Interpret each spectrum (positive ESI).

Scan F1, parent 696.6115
262.2523 999 C18H32N+
678.6016 954 C42H80NO5+ (loss of H2O)
351.3251 876 C23H43O2+
660.5909 849 C42H78NO4+ (loss of 2 H2O)
282.2785 683 C18H36NO+
300.2889 497 C18H38NO2+
264.2680 411 C18H34N+
265.2519 262 C18H33O+
252.2683 143 C17H34N+
420.3464 116
642.5820 115 C42H76NO3+ (loss of 3 H2O)
95.0850 104 C7H11+
333.3142 103 C23H41O+
280.2625 100 C18H34NO+
109.1007 92 C8H13+
396.3455 89 C24H46NO3+
516.4772 86
141.1271 84 C9H17O+
121.1008 78 C9H13+
135.1165 78 C10H15+
624.5687 74 C42H74NO2+ (loss of H8O4)
250.2524 71 C17H32N+
123.1165 69 C9H15+
402.3363 68
97.1007 58 C7H13+
189.1636 58 C14H21+
518.4912 56 C34H64NO2+
318.2990 52 C18H40NO3+
245.2265 50 C18H29+
272.2586 45 C16H34NO2+
133.1008 40
207.1741 40
270.2789 37
137.1323 36
353.3398 35
315.3035 35
Result: Tentatively the lipid Cer 42:2;O5 (C42H81NO6, [M+H]+). Estimated probability 0.71. Eluted at 18.1 min.

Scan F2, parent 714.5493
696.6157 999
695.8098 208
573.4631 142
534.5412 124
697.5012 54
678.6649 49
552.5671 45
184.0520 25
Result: Best ion formula, uncertain: C40H76NO9+. A better scan would help confirm this. Some main peaks are unassigned, so the spectrum may be mixed. Eluted at 17.7 min.

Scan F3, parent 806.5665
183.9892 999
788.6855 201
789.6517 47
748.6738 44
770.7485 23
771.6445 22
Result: Best ion formula, uncertain: C46H81NO8P+. Eluted at 17.9 min.

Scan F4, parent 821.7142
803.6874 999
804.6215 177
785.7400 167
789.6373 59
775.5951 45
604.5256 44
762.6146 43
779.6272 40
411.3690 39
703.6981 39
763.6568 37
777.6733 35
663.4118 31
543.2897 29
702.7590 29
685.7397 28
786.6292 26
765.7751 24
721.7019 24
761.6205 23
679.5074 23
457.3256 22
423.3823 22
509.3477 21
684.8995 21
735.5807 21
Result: Best ion formula, uncertain: C58H93O2+. This ion alone may not settle the call. Some main peaks are unassigned, so the spectrum may be mixed. Eluted at 18.1 min.

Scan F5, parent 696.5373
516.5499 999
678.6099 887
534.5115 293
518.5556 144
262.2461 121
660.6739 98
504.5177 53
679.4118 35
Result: Best ion formula, uncertain: C40H74NO8+. Eluted at 18.0 min.

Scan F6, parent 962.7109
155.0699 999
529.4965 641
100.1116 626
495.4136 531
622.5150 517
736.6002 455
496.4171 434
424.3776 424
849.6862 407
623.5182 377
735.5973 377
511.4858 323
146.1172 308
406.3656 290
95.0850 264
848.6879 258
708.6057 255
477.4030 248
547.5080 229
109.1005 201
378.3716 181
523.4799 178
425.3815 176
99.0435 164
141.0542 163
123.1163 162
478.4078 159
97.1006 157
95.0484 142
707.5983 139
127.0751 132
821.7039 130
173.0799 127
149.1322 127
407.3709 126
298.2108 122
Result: By mass alone: 155.0699 C8H11O3+, 149.1322 C11H17+, 146.1172 C7H16NO2+, 141.0542 C7H9O3+, 127.0751 C7H11O2+, 123.1163 C9H15+, 109.1005 C8H13+, 100.1116 C6H14N+, 99.0435 C5H7O2+, 97.1006 C7H13+, 95.0850 C7H11+. Eluted at 17.5 min.

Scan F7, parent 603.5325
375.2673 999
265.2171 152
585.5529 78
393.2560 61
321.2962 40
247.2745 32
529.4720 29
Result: The ion is C39H71O4+. A better scan would help confirm this. Some main peaks are unassigned, so the spectrum may be mixed. Eluted at 18.1 min.

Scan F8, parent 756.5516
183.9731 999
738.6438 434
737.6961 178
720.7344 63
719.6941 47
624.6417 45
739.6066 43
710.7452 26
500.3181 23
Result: Best ion formula, uncertain: C42H79NO8P+. A better scan would help confirm this. Some main peaks are unassigned, so the spectrum may be mixed. Eluted at 18.2 min.

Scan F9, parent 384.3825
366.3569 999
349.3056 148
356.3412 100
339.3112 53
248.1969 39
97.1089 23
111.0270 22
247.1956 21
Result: The ion is C24H50NO2+. Some main peaks are unassigned, so the spectrum may be mixed. Eluted at 18.1 min.

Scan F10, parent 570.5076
280.2626 999 C18H34NO+
262.2522 994 C18H32N+
552.4969 768 C34H66NO4+ (loss of H2O)
298.2733 584 C18H36NO2+
534.4868 377 C34H64NO3+ (loss of 2 H2O)
263.2363 208 C18H31O+
272.2576 159 C16H34NO2+
245.2258 146 C18H29+
250.2522 89 C17H32N+
316.2834 87 C18H38NO3+
95.0850 82 C7H11+
133.1007 81 C10H13+
119.0852 69 C9H11+
109.1007 65 C8H13+
121.1009 63 C9H13+
516.4758 62 C34H62NO2+ (loss of 3 H2O)
268.2628 56 C17H34NO+
135.1166 46 C10H15+
219.2104 43 C16H27+
147.1165 41 C11H15+
107.0850 38
314.2679 38
123.1166 38
97.1006 37
254.2472 36
93.0694 36
233.2256 35
105.0693 31
137.1321 28
161.1322 27
149.1321 27
111.1164 25
137.0958 24
91.0537 24
163.1474 22
356.2773 21
Result: C34H68NO5+; most likely C34H67NO5 as [M+H]+. No structure assigned. Estimated probability 0.97. Eluted at 18.3 min.

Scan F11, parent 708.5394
276.2681 999 C19H34N+
252.2319 362 C16H30NO+
510.4660 358 C35H60NO+
482.4710 190 C34H60N+
348.2892 153 C22H38NO2+
528.4763 146 C35H62NO2+
498.4663 139 C34H60NO+
259.2416 126 C19H31+
294.2786 115 C19H36NO+
512.4817 65 C35H62NO+
530.4929 62 C35H64NO2+
318.2786 59 C21H36NO+
330.2786 43 C22H36NO+
95.0851 42 C7H11+
235.2053 41 C16H27O+
147.1166 38
133.1009 37
109.1008 33
366.2998 32
97.1007 27
184.0730 26
105.0695 25
119.0852 25
135.1167 24
96.0804 23
111.1164 22
123.1166 21
121.1010 21
Result: Tentatively the lipid HexCer 35:4;O2 (C41H73NO8, [M+H]+). Estimated probability 0.64. Eluted at 17.7 min.

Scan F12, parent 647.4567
339.2673 999
535.3328 768 C34H48O3P+
591.3961 650 C38H56O3P+ (loss of C4H8)
563.4002 589
647.4586 309 C42H64O3P+ precursor
507.3372 260
479.2698 258 C30H40O3P+
381.3832 256
383.3984 243
373.2283 236
401.2228 203 C24H34O3P+
283.2050 191
619.4619 131
385.2283 117
345.1605 107 C20H26O3P+
573.3832 86
395.3296 82
100.1115 75
364.3565 58
429.2916 53
366.3725 47
227.1426 46
329.1659 36
338.2591 35
423.2066 31
337.2524 30
317.1651 23
311.2731 22
135.1163 21
Result: Best ion formula, uncertain: C42H64O3P+. Likely class: Benzene and substituted derivatives. Estimated probability 0.59. Eluted at 18.0 min.
Possible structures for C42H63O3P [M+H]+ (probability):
- Irgafos 168, CC(C)(C)c1ccc(OP(Oc2ccc(C(C)(C)C)cc2C(C)(C)C)Oc2ccc(C(C)(C)C)cc2C(C)(C)C)c(C(C)(C)C)c1 24%
- tris(3,5-ditert-butylphenyl) phosphite, CC(C)(C)c1cc(OP(Oc2cc(C(C)(C)C)cc(C(C)(C)C)c2)Oc2cc(C(C)(C)C)cc(C(C)(C)C)c2)cc(C(C)(C)C)c1 4%
- not listed 72%

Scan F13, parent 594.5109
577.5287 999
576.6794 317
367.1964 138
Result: Likely inorganic or metal-containing ion. A better scan would help confirm this. Estimated probability 0.78. Eluted at 17.6 min.

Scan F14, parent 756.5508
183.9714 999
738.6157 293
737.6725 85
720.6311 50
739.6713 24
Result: Best ion formula, uncertain: C42H79NO8P+. A better scan would help confirm this. Some main peaks are unassigned, so the spectrum may be mixed. Eluted at 17.6 min.

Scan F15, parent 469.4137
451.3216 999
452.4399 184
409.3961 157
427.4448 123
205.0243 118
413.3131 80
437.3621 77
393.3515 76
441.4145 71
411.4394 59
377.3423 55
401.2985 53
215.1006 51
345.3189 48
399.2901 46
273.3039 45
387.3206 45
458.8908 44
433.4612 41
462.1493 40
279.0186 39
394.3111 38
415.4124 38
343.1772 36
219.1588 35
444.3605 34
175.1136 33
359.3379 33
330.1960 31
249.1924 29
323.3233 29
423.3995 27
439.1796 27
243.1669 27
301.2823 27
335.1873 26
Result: The ion is C31H53N2O+. A better scan would help confirm this. Some main peaks are unassigned, so the spectrum may be mixed. Eluted at 18.2 min.

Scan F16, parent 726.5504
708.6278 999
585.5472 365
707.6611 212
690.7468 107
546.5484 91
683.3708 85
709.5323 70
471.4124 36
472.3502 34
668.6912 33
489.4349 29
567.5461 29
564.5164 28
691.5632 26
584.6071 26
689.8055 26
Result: Best ion formula, uncertain: C41H76NO9+. This ion alone may not settle the call. Some main peaks are unassigned, so the spectrum may be mixed. Eluted at 17.7 min.

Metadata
Source given for the study: soil microbial community
Mass spectrometer: LTQ Orbitrap Velos Pro
Study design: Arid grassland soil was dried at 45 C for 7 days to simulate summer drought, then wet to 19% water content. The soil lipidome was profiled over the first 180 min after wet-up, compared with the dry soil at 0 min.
Material: arid grassland soil
Time: 90 min after wet-up
Method: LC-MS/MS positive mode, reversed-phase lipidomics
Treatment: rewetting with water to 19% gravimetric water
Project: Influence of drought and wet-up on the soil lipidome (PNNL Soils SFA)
